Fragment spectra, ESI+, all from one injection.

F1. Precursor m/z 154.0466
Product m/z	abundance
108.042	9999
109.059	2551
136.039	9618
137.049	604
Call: Tentative composition C5H9NNaO3+. RT 4.7 min.

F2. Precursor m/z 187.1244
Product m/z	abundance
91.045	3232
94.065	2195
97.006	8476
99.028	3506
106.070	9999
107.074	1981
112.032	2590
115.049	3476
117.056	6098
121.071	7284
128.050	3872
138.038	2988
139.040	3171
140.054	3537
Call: Losses from the precursor: C3H9N to 128.050. RT 4.8 min.

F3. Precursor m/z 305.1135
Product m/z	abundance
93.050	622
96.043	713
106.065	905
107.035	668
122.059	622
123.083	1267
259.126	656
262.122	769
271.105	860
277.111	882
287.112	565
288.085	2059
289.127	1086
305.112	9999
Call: Losses from the precursor: NH3 to 288.085. RT 4.9 min.

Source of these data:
Sample origin: Bacteria (unidentified marine isolate)
Acquired on: micrOTOF-Q II
Sample metadata: medium: A1 liquid medium; material: bacterial culture extract; extract: ethyl acetate; method: C18 reverse phase, ESI positive, micrOTOF-Q II; insecticidal activity class: C
Project: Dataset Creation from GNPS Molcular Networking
Keywords: Marine, Bacteria
